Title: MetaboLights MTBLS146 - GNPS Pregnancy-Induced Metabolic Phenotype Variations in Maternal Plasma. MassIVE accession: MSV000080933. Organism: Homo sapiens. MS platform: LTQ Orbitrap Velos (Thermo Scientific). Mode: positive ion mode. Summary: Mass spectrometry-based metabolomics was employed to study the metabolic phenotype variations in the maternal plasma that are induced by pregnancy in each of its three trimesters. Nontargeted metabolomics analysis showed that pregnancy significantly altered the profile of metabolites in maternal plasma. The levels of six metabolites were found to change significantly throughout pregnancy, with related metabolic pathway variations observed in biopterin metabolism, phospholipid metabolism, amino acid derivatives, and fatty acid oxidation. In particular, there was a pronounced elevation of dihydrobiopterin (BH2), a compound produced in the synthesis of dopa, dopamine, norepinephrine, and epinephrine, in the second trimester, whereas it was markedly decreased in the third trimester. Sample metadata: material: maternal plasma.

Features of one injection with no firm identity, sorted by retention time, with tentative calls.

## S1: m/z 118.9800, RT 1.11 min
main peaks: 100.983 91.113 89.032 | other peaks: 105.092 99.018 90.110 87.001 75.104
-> Likely inorganic or metal-containing ion. A better scan would help confirm this.

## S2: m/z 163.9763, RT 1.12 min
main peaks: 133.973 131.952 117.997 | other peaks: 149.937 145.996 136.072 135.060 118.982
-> Likely inorganic or metal-containing ion. A better scan would help confirm this.

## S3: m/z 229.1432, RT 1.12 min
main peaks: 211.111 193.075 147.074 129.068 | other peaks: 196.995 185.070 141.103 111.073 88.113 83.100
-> Ion formula probably C12H21O4+. A better scan would help confirm this. Much of the strong signal is not assigned to this ion.

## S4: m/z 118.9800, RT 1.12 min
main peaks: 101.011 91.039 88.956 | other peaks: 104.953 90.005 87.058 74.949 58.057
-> Likely inorganic or metal-containing ion. A better scan would help confirm this.

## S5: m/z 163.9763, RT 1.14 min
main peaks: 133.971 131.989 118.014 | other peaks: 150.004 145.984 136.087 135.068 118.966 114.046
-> Likely inorganic or metal-containing ion. A better scan would help confirm this.

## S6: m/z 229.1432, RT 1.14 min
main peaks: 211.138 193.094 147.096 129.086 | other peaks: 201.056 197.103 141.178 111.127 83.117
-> Ion formula probably C12H21O4+. A better scan would help confirm this. Much of the strong signal is not assigned to this ion.

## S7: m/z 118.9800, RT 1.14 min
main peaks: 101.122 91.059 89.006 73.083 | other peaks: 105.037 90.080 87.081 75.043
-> Likely inorganic or metal-containing ion. A better scan would help confirm this.

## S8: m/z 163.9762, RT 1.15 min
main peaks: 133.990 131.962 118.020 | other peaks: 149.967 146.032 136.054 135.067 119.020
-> Likely inorganic or metal-containing ion. A better scan would help confirm this.

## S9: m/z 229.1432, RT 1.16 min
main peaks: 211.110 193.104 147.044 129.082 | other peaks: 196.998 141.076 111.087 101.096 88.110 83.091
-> Ion formula probably C12H21O4+. A better scan would help confirm this. Much of the strong signal is not assigned to this ion.

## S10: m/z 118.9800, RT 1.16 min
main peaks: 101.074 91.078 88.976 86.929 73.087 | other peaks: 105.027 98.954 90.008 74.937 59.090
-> Likely inorganic or metal-containing ion. A better scan would help confirm this.

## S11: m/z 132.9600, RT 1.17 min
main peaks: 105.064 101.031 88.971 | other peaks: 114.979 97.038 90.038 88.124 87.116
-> Likely inorganic or metal-containing ion. A better scan would help confirm this.

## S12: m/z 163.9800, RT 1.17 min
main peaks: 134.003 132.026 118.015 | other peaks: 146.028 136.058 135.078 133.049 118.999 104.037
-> Likely inorganic or metal-containing ion. A better scan would help confirm this.

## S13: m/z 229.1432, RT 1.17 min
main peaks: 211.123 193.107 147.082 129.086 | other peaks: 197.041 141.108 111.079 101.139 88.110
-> Ion formula probably C12H21O4+. A better scan would help confirm this. Much of the strong signal is not assigned to this ion.

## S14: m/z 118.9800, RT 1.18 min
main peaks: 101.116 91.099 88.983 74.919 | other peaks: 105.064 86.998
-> Likely inorganic or metal-containing ion. A better scan would help confirm this.

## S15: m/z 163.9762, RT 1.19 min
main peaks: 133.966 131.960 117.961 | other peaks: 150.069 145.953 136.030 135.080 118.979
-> Likely inorganic or metal-containing ion.
